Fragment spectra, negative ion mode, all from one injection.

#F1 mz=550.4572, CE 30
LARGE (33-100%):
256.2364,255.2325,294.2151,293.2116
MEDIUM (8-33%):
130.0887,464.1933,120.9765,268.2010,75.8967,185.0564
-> The ion is C34H61O5-. What was isolated is the M+1 isotope of that ion. tR 574 s.

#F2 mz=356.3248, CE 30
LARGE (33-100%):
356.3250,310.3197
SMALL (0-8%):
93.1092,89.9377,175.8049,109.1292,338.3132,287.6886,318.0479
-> The ion is C22H43O3-. What was isolated is the M+1 isotope of that ion. tR 575 s.

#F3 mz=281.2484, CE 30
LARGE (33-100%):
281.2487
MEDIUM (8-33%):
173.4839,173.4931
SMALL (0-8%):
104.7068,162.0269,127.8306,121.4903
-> The ion is C18H33O2-. A better scan would help confirm this. tR 575 s.

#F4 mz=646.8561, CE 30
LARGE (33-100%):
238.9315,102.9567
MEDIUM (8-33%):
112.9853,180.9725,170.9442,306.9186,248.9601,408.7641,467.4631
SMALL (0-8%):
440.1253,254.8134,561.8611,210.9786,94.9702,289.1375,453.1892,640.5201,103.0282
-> Likely inorganic or metal-containing ion. Confidence 0.80. tR 577 s.

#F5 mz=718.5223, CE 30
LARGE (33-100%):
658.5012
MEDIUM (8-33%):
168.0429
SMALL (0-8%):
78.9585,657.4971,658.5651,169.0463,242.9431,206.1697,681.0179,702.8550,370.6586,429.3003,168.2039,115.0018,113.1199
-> Best ion formula, uncertain: C38H74N2O8P-. What was isolated is the M+1 isotope of that ion. Confidence 0.77. tR 578 s.

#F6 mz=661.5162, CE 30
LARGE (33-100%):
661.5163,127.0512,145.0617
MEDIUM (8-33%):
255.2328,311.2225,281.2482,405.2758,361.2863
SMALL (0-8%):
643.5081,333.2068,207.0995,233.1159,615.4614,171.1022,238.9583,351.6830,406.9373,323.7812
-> Likely formula C39H70N2O6 ([M-H]-, ion C39H69N2O6-). Confidence 0.71. tR 580 s.
Fragment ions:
- 127.0512 C5H7N2O2-
- 145.0617 C5H9N2O3-
- 171.1022 C9H15O3-
- 207.0995 C7H15N2O5-
- 255.2328 C16H31O2-
- 281.2482 C18H33O2-
- 311.2225 C18H31O4-
- 333.2068 C20H29O4-
- 361.2863 C22H37N2O2-
- 405.2758 C23H37N2O4-
- 615.4614 C38H63O6- (CH6N2 lost)
- 643.5081 C39H67N2O5- (H2O lost)
- 661.5163 C39H69N2O6- (precursor)
Chance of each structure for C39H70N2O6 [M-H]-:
- 0.12 CCCCCC=CCC=CC(CCCCCCC(=O)NC(CCC(N)=O)C(=O)O)OC(=O)CCCCCCCCCCCCCCC (in silico)
- 0.06 CCCCCCCCCCCCCCCC(=O)OC(C)CCCC=CCC=CCCCCCCCC(=O)NC(CCC(N)=O)C(=O)O (in silico)
- 0.82 other

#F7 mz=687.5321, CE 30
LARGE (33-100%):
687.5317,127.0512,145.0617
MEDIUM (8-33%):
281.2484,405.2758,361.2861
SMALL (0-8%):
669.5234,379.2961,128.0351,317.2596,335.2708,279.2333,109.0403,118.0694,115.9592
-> Best ion formula, uncertain: C41H71N2O6-. Class: Carboxylic acids and derivatives. Confidence 0.89. tR 581 s.
Fragment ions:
- 109.0403 C5H5N2O-
- 127.0512 C5H7N2O2-
- 128.0351 C5H6NO3-
- 145.0617 C5H9N2O3-
- 279.2333 C18H31O2-
- 281.2484 C18H33O2-
- 317.2596 C20H33N2O-
- 335.2708 C20H35N2O2-
- 361.2861 C22H37N2O2-
- 379.2961 C22H39N2O3-
- 405.2758 C23H37N2O4-
- 669.5234 C41H69N2O5- (H2O lost)
- 687.5317 C41H71N2O6- (precursor)

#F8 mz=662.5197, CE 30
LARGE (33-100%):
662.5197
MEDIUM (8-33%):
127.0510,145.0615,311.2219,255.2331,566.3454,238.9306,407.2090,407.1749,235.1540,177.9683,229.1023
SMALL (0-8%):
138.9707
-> Best ion formula, uncertain: C39H69N2O6-. What was isolated is the M+1 isotope of that ion. Confidence 0.73. tR 581 s.

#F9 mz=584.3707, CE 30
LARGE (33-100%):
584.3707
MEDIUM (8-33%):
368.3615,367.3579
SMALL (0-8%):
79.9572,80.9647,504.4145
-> Best ion formula, uncertain: C32H55O7S-. What was isolated is the M+1 isotope of that ion. tR 582 s.

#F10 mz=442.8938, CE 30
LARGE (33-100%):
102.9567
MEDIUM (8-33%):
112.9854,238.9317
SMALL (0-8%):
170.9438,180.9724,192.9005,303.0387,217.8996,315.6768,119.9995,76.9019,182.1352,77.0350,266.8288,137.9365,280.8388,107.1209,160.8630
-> Likely inorganic or metal-containing ion. Confidence 0.80. tR 583 s.

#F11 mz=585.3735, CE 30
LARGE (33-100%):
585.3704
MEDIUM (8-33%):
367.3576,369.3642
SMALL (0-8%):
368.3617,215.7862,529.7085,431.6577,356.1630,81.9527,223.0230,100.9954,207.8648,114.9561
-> Best ion formula, uncertain: C32H55O7S-. What was isolated is the M+2 isotope of that ion. Confidence 0.68. tR 584 s.

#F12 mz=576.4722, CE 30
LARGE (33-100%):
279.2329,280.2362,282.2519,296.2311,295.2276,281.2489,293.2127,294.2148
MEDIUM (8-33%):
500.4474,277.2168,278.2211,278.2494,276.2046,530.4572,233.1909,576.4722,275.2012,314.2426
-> Likely formula C36H64O5 ([M-H]-, ion C36H63O5-). What was isolated is the M+1 isotope of that ion. Confidence 0.91. tR 584 s.

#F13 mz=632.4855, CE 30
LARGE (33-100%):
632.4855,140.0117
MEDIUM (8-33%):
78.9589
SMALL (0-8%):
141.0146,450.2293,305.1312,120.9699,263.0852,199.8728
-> Likely the lipid PE-Cer 32:1;O2 (C34H69N2O6P, [M-H]-). What was isolated is the M+1 isotope of that ion. Confidence 0.86. tR 588 s.

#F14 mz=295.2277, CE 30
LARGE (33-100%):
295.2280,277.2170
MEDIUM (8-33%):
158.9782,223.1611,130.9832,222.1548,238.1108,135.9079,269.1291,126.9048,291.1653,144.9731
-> The ion is C18H31O3-. Possibly formed in the source. tR 588 s.

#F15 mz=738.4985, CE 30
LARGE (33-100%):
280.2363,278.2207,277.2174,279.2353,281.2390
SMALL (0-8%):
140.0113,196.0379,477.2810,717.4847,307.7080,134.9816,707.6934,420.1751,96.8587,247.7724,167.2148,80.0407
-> The ion is C41H71NO8P-. What was isolated is the M+2 isotope of that ion. tR 589 s.

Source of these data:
Sample origin: Helicoverpa armigera
Instrument: Thermo Fusion Tribrid Orbitrap
Run details: medium: artificial diet; time: late response (48 h); treatment: artificial diet (control); method: negative mode; material: whole larvae; sample source: Late
Dataset: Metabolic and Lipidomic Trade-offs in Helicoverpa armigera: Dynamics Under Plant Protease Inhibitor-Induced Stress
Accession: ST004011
